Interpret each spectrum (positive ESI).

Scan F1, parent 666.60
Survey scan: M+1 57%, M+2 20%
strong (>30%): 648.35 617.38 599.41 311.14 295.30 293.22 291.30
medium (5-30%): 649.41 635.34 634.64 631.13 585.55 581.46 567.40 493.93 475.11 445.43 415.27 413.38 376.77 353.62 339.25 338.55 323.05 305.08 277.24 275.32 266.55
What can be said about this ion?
Tentative composition C41H80NO5+. The call may need more than this one scan. Eluted at 6079 s. Energy setting: 35.

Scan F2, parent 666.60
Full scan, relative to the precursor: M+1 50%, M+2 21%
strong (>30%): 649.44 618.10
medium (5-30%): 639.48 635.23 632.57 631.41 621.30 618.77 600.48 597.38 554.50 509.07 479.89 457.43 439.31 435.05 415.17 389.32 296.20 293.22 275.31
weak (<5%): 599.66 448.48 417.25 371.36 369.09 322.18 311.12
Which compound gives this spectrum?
Tentative composition C41H80NO5+. The call may need more than this one scan. Eluted at 6093 s. Energy setting: 35.

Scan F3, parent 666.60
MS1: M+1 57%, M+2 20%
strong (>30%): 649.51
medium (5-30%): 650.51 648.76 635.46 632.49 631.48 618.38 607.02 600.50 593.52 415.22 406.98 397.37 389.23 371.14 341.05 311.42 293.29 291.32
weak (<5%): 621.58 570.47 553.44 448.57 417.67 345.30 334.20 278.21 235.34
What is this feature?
Tentative composition C41H80NO5+. The call may need more than this one scan. Eluted at 6097 s. Energy setting: 35.

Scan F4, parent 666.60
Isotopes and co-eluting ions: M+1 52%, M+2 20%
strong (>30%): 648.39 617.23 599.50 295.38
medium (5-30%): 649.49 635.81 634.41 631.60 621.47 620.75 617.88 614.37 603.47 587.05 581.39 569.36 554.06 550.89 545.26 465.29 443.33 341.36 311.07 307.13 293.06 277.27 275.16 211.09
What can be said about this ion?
Tentative composition C41H80NO5+. The call may need more than this one scan. Eluted at 6104 s. Energy setting: 35.

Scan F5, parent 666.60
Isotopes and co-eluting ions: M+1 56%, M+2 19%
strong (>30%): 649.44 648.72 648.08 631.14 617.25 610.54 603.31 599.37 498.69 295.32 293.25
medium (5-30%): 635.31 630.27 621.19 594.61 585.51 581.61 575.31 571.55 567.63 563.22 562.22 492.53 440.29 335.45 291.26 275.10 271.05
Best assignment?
Tentative composition C41H80NO5+. The call may need more than this one scan. Eluted at 6107 s. Energy setting: 35.

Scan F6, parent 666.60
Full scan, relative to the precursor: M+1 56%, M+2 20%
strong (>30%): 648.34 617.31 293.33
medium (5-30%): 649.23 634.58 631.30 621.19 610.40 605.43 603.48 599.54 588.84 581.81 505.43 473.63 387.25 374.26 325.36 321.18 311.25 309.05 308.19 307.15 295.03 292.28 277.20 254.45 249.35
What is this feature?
Tentative composition C41H80NO5+. The call may need more than this one scan. Eluted at 6111 s. Energy setting: 35.

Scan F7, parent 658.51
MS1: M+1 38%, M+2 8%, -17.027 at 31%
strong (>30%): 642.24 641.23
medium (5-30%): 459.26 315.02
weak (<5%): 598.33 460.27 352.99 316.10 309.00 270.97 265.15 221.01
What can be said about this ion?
Tentative composition C33H72NO11+. The call may need more than this one scan. Eluted at 6112 s. Energy setting: 35.

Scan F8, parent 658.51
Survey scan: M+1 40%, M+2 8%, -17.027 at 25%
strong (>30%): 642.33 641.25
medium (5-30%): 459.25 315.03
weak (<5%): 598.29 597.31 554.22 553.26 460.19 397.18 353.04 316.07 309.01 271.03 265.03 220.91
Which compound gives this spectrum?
Tentative composition C33H72NO11+. The call may need more than this one scan. Eluted at 6115 s. Energy setting: 35.

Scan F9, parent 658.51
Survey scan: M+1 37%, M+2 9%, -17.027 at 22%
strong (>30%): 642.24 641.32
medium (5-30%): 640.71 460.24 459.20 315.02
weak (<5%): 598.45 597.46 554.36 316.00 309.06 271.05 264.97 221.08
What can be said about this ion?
Tentative composition C33H72NO11+. The call may need more than this one scan. Eluted at 6118 s. Energy setting: 35.

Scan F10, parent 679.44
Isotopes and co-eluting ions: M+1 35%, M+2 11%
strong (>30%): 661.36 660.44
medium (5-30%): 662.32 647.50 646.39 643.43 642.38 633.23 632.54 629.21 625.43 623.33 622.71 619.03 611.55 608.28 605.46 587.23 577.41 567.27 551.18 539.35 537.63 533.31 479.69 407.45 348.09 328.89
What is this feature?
Tentative composition C38H63O10+. The call may need more than this one scan. Eluted at 6119 s. Energy setting: 35.

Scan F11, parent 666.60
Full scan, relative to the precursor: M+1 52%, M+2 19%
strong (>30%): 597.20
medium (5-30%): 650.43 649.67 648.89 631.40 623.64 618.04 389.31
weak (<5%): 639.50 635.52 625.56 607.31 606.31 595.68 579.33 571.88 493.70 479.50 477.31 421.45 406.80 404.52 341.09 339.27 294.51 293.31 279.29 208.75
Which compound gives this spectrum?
Tentative composition C41H80NO5+. The call may need more than this one scan. Eluted at 6130 s. Energy setting: 35.

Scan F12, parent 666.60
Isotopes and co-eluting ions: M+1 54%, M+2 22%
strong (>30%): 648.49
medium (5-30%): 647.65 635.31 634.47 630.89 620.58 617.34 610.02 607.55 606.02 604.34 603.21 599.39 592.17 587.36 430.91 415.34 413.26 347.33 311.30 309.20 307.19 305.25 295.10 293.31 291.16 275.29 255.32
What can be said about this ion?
Tentative composition C41H80NO5+. The call may need more than this one scan. Eluted at 6132 s. Energy setting: 35.

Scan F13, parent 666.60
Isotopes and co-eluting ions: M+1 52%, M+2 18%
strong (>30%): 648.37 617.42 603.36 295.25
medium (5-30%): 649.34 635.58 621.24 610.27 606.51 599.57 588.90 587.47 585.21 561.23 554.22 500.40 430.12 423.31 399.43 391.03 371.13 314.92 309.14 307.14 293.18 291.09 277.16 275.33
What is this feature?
Tentative composition C41H80NO5+. The call may need more than this one scan. Eluted at 6138 s. Energy setting: 35.

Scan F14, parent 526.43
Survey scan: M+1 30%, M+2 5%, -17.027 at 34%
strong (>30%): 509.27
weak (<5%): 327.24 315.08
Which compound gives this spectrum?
Tentative composition C27H60NO8+. The call may need more than this one scan. Eluted at 6142 s. Energy setting: 35.

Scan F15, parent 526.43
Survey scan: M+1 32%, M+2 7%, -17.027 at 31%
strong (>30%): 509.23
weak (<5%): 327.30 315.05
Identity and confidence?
Tentative composition C27H60NO8+. The call may need more than this one scan. Eluted at 6150 s. Energy setting: 35.

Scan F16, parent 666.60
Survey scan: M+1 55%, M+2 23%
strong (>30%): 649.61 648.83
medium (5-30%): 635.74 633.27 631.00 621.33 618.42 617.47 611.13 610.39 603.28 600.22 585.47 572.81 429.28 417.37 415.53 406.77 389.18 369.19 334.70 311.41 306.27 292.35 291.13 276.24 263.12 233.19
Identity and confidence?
Tentative composition C41H80NO5+. The call may need more than this one scan. Eluted at 6150 s. Energy setting: 35.

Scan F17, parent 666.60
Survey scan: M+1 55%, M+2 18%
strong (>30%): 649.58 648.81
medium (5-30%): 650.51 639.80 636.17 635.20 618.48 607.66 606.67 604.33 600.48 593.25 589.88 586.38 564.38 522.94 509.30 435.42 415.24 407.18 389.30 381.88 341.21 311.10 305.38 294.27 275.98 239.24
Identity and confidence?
Tentative composition C41H80NO5+. The call may need more than this one scan. Eluted at 6154 s. Energy setting: 35.

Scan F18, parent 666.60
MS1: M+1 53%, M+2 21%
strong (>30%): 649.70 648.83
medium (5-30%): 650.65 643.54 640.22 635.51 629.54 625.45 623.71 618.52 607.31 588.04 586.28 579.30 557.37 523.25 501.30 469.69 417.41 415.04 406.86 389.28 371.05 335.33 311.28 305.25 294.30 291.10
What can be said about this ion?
Tentative composition C41H80NO5+. The call may need more than this one scan. Eluted at 6157 s. Energy setting: 35.

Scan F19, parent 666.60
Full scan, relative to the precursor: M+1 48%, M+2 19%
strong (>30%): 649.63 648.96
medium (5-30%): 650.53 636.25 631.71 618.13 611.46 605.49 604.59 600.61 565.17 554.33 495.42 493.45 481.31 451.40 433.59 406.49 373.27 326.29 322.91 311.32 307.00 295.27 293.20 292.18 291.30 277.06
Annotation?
Tentative composition C41H80NO5+. The call may need more than this one scan. Eluted at 6179 s. Energy setting: 35.

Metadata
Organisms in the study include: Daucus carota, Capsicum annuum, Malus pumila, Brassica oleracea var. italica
MS platform: LTQ-FT (Thermo Fisher Scientific)
Sample: tissue: fruit; organism: Solanum melongena; isolate: KDRI2022_SE62_KP006
Project: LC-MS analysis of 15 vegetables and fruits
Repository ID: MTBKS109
